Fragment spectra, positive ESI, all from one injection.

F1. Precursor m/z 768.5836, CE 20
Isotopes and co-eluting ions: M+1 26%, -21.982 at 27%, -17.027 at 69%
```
(57.0691, 5) C4H9+
(86.0964, 6) C5H12N+
(162.9543, 5)
(184.0719, 100) C5H15NO4P+
(185.0743, 11)
(188.0153, 5)
(270.9760, 5)
(543.4839, 6)
(553.4958, 9)
(751.5655, 10)
(758.5619, 8)
(759.5883, 6)
(766.5626, 11)
(768.5806, 10) C44H83NO7P+ (precursor)
```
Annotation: Likely formula C44H82NO7P ([M+H]+, ion C44H83NO7P+). Elutes at 15.5 min.

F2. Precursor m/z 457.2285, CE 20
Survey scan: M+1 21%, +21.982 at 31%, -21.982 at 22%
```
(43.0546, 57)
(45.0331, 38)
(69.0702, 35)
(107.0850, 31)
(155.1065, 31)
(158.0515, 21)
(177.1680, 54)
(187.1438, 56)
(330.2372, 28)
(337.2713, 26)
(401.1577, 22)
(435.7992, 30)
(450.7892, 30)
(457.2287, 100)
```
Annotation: Fragments with one fitting formula: 107.0850 C8H11+, 45.0331 C2H5O+. Formula: undetermined. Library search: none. Elutes at 15.6 min.

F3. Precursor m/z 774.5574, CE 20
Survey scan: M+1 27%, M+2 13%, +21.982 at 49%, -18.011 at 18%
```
(124.9980, 4)
(184.0718, 100) C5H15NO4P+
(185.0734, 3)
(186.0754, 2)
(756.5468, 30) C42H79NO8P+ (H2O lost)
(757.5510, 12)
(758.5483, 5)
(772.5846, 2)
(774.5561, 9) C42H81NO9P+ (precursor)
```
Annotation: Likely formula C42H80NO9P ([M+H]+, ion C42H81NO9P+). Elutes at 15.6 min.

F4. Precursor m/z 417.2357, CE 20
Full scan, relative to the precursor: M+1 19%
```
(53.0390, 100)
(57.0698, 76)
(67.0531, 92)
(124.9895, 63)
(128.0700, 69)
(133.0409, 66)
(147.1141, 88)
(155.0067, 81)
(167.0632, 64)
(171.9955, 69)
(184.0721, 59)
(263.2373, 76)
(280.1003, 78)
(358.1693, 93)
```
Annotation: Fragments with one fitting formula: 128.0700 C6H10NO2+, 57.0698 C4H9+. Formula: undetermined. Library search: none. Elutes at 15.6 min.

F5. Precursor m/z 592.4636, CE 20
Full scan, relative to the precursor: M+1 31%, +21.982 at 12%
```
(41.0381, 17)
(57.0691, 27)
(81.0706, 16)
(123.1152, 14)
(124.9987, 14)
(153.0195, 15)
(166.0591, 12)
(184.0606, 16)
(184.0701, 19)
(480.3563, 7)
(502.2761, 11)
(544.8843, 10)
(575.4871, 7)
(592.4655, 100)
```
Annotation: Ion formula probably C32H67NO6P+. This scan alone may not settle the call. Elutes at 15.8 min.

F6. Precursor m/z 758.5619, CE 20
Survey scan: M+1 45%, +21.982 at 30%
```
(124.9987, 5) C2H6O4P+
(184.0714, 100) C5H15NO4P+
(185.0746, 5)
(758.5613, 25) C42H81NO8P+ (precursor)
```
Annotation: A weak lead: PC 34:2, C42H80NO8P, [M+H]+. Elutes at 15.8 min.

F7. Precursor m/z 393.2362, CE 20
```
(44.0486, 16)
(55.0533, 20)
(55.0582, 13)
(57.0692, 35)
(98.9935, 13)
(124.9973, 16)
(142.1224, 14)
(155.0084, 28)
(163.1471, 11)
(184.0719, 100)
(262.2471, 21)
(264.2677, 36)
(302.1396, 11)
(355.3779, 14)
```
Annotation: Fragments with one fitting formula: 163.1471 C12H19+, 57.0692 C4H9+, 55.0533 C4H7+. Formula: undetermined. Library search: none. The spectrum may be mixed. Elutes at 15.9 min.

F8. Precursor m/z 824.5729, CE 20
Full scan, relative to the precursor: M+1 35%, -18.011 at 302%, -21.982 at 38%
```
(135.1155, 11) C10H15+
(184.0719, 100) C5H15NO4P+
(228.0389, 11)
(363.9863, 10)
(478.3304, 16)
(573.4815, 10)
(638.4705, 11) C33H69NO8P+
(639.4854, 32)
(801.8817, 10)
(804.5450, 11)
(806.5656, 20) C46H81NO8P+ (H2O lost)
(809.5848, 10)
(822.5687, 28)
(824.5626, 32)
```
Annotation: Likely the lipid PC 38:5;O (C46H82NO9P, [M+H]+). Elutes at 15.9 min.

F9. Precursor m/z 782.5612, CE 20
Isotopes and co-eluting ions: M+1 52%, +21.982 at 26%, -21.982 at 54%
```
(124.9983, 7) C2H6O4P+
(146.9807, 9)
(184.0717, 100) C5H15NO4P+
(185.0756, 6)
(597.4801, 2)
(780.5433, 8)
(782.5609, 34) C44H81NO8P+ (precursor)
```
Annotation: Ion formula probably C44H81NO8P+. Likely class: Glycerophospholipids. Elutes at 16.0 min.

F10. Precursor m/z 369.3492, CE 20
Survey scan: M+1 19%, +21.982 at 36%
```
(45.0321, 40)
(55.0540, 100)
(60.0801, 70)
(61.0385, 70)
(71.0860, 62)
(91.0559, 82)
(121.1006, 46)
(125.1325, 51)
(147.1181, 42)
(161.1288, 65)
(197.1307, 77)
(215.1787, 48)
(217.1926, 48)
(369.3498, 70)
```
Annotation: Fragments with one fitting formula: 121.1006 C9H13+, 60.0801 C3H10N+, 55.0540 C4H7+. Formula: undetermined. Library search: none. Elutes at 16.0 min.

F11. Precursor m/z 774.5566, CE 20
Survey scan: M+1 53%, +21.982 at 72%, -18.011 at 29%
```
(146.9794, 3)
(184.0719, 100) C5H15NO4P+
(185.0746, 12)
(756.5470, 19) C42H79NO8P+ (H2O lost)
(757.5490, 5)
(772.5420, 5)
```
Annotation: Likely formula C42H80NO9P ([M+H]+, ion C42H81NO9P+). Likely class: Glycerophospholipids. Elutes at 16.0 min.

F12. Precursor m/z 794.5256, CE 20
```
(146.9815, 39)
(184.0716, 100) C5H15NO4P+
(597.4671, 11)
(611.4602, 39) C32H68O8P+
(612.4637, 13)
(613.4720, 63)
(621.4764, 10)
(737.4617, 10)
(754.5258, 10)
(780.5436, 21)
(782.5668, 24)
(784.5733, 10)
(792.5714, 9)
(794.5228, 33) C44H77NO9P+ (precursor)
```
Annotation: Likely formula C44H76NO9P ([M+H]+, ion C44H77NO9P+). The spectrum may be mixed. Elutes at 16.1 min.

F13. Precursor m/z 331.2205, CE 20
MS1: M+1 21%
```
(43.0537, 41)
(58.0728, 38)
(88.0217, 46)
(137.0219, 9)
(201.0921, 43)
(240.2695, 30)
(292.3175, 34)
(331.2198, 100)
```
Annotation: Fragments with one fitting formula: 43.0537 C3H7+. Formula: undetermined. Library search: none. Elutes at 16.1 min.

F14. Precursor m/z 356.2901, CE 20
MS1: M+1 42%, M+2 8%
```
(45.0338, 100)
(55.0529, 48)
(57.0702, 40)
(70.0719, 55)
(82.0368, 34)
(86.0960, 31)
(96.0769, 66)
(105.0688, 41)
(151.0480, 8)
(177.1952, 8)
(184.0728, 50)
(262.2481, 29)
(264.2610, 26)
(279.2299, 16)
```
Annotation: Fragments with one fitting formula: 105.0688 C8H9+, 86.0960 C5H12N+. Formula: undetermined. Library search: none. Elutes at 16.2 min.

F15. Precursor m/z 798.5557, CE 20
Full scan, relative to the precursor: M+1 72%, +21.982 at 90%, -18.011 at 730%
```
(124.9978, 5)
(146.9831, 4)
(184.0722, 100) C5H15NO4P+
(185.0780, 2)
(613.4741, 9) C32H70O8P+
(614.4783, 4)
(737.4705, 4)
(758.5632, 4)
(780.5421, 4)
(781.5503, 3)
(782.5652, 11)
(783.5626, 3)
(796.5350, 12)
(798.5496, 4) C44H81NO9P+ (precursor)
```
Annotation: Likely formula C44H80NO9P ([M+H]+, ion C44H81NO9P+). This scan alone may not settle the call. Elutes at 16.3 min.

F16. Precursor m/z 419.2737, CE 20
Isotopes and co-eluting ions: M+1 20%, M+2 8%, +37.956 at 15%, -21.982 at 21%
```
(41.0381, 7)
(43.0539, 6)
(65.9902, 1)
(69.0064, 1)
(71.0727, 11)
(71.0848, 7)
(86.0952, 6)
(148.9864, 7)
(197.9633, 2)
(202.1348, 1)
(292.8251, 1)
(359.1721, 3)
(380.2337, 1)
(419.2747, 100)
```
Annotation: Fragments with one fitting formula: 71.0848 C5H11+, 43.0539 C3H7+, 41.0381 C3H5+. Formula: undetermined. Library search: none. Elutes at 16.4 min.

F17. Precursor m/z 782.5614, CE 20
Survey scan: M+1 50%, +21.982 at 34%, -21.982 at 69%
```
(124.9981, 6) C2H6O4P+
(146.9807, 7)
(184.0720, 100) C5H15NO4P+
(185.0754, 6)
(598.4848, 3)
(780.5443, 13)
(782.5629, 36) C44H81NO8P+ (precursor)
```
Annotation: Ion formula probably C44H81NO8P+. Likely class: Glycerophospholipids. Elutes at 16.6 min.

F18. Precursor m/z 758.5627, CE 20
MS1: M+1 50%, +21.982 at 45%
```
(124.9988, 4)
(184.0717, 100) C5H15NO4P+
(185.0755, 3)
(758.5624, 30) C42H81NO8P+ (precursor)
```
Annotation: A weak lead: PC 34:2, C42H80NO8P, [M+H]+. Elutes at 16.7 min.

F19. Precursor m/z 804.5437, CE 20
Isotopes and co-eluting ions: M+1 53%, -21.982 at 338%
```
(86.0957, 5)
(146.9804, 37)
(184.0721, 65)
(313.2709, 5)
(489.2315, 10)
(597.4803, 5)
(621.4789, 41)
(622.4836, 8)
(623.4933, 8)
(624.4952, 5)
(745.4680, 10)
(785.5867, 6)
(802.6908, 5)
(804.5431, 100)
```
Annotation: Fragments with one fitting formula: 86.0957 C5H12N+. Formula: undetermined. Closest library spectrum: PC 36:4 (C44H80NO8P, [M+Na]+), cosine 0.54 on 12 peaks; too weak to name it. Elutes at 16.7 min.

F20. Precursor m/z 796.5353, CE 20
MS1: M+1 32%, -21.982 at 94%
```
(146.9805, 11) C2H5NaO4P+
(184.0718, 100)
(185.0759, 7)
(599.4923, 5)
(611.4578, 17)
(612.4631, 11) C39H65O3P+•
(613.4784, 11) C39H65O5+
(614.4767, 10)
(735.4500, 5)
(780.5466, 11)
(781.5520, 12)
(782.5614, 13)
(794.5240, 18)
(796.5371, 20) C42H80NNaO9P+ (precursor)
```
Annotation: Ion formula probably C42H80NNaO9P+. Elutes at 16.7 min.

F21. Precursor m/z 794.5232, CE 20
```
(146.9808, 17) C2H5NaO4P+
(184.0724, 100)
(597.4787, 10)
(598.4853, 5)
(611.4586, 28)
(612.4598, 10)
(613.4701, 13) C39H66O3P+
(613.4986, 5)
(721.4678, 6)
(725.5483, 5)
(780.5448, 14)
(781.5464, 9)
(782.5564, 12)
(794.5211, 25) C42H78NNaO9P+ (precursor)
```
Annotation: Ion formula probably C42H78NNaO9P+. This ion alone may not settle the call. The spectrum may be mixed. Elutes at 16.9 min.

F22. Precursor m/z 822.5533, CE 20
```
(124.9990, 21) C2H6O4P+
(146.9801, 52)
(162.9557, 13)
(184.0722, 100) C5H15NO4P+
(599.4950, 13)
(621.4782, 15)
(637.4744, 52) C34H70O8P+
(638.4810, 25)
(639.4911, 35) C34H72O8P+
(641.5009, 14) C41H70O3P+
(804.5370, 18)
(806.5602, 21)
(820.5267, 37)
(822.5560, 44) C46H81NO9P+ (precursor)
```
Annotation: A weak lead: PC 38:6;O, C46H80NO9P, [M+H]+. This scan alone may not settle the call. The spectrum may be mixed. Elutes at 16.9 min.

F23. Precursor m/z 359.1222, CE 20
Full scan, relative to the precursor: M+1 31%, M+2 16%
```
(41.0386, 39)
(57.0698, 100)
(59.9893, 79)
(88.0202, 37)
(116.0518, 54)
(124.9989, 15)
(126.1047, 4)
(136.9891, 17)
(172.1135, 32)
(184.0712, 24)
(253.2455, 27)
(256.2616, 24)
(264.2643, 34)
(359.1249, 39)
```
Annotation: Fragments with one fitting formula: 57.0698 C4H9+, 41.0386 C3H5+. Formula: undetermined. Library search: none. Elutes at 17.0 min.

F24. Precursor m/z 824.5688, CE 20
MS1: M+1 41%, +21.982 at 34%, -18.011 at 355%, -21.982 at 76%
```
(146.9809, 27) C2H5NaO4P+
(184.0721, 100)
(621.4811, 8) C34H70O7P+
(639.4918, 16)
(640.4981, 9) C35H72NNaO5P+
(641.5093, 7) C41H69O5+
(642.5096, 15)
(755.5305, 7)
(804.5513, 7)
(806.5487, 9)
(822.5210, 11)
(822.5497, 40)
(822.6195, 8)
(824.5725, 22) C44H84NNaO9P+ (precursor)
```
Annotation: Ion formula probably C44H84NNaO9P+. Elutes at 17.0 min.

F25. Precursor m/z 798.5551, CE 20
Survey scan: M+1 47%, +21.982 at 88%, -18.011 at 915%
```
(71.0722, 3)
(124.9990, 4)
(146.9791, 3)
(184.0719, 100) C5H15NO4P+
(185.0737, 4)
(613.4747, 6) C32H70O8P+
(780.5438, 10)
(781.5452, 4)
(782.5644, 11)
(783.5627, 4)
(784.5633, 3)
(796.5335, 11)
(796.5764, 3)
(798.5561, 9) C44H81NO9P+ (precursor)
```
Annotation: Likely the lipid PC 36:4;O (C44H80NO9P, [M+H]+). Elutes at 17.0 min.

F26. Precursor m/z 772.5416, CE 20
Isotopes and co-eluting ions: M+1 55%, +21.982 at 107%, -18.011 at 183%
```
(60.0805, 2)
(146.9822, 3)
(184.0715, 100) C5H15NO4P+
(185.0756, 7)
(462.3242, 2)
(756.5491, 7)
(760.5746, 2)
(770.4979, 3)
(770.5602, 4)
(770.6014, 3)
(772.5392, 15) C42H79NO9P+ (precursor)
```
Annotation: Likely the lipid PC 34:3;O (C42H78NO9P, [M+H]+). Elutes at 17.0 min.

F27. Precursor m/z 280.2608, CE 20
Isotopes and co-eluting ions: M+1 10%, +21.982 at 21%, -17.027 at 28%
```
(41.0384, 28) C3H5+
(44.0124, 47) CH2NO+
(55.0536, 100) C4H7+
(57.0698, 48) C4H9+
(67.0539, 68) C5H7+
(69.0692, 78) C5H9+
(70.0706, 19)
(71.0845, 42) C5H11+
(81.0697, 34) C6H9+
(114.0884, 25)
(133.0992, 20) C10H13+
(189.1640, 18)
(245.2225, 20)
(280.2603, 19) C18H34NO+ (precursor)
```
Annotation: Ion formula probably C18H34NO+. Elutes at 17.1 min.

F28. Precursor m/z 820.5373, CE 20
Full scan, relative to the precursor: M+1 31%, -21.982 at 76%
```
(124.9981, 11)
(146.9804, 37) C2H5NaO4P+
(184.0717, 100)
(637.4730, 40)
(638.4767, 21)
(639.4897, 37)
(641.5065, 12)
(652.5960, 16) C42H79NNaO2+
(761.4656, 16) C41H71NaO9P+ (C3H9N lost)
(762.4683, 16)
(780.5407, 11)
(804.5461, 16)
(806.5592, 15)
(820.5352, 43) C44H80NNaO9P+ (precursor)
```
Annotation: Ion formula probably C44H80NNaO9P+. This ion alone may not settle the call. Elutes at 17.3 min.

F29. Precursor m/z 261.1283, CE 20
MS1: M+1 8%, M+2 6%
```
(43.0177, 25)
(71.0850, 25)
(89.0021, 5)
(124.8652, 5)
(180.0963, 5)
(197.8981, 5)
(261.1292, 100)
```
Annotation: Fragments with one fitting formula: 71.0850 C5H11+, 43.0177 C2H3O+. Tentative formulas, best first: C16H21OS+ (53% of fragment height). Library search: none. Elutes at 17.3 min.

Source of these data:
Sample origin: Homo sapiens
Instrument: Bruker TIMS tof MS
Study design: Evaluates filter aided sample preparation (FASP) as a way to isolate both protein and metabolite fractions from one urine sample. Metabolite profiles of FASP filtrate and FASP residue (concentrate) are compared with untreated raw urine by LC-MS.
Sample: material: urine; extract: FASP residue (concentrate); chromatography: Reversed phase; Bruker Intensity Solo 1.8 C18-2 (2.1 × 100 mm 1.8 μm 90 Å)
Project: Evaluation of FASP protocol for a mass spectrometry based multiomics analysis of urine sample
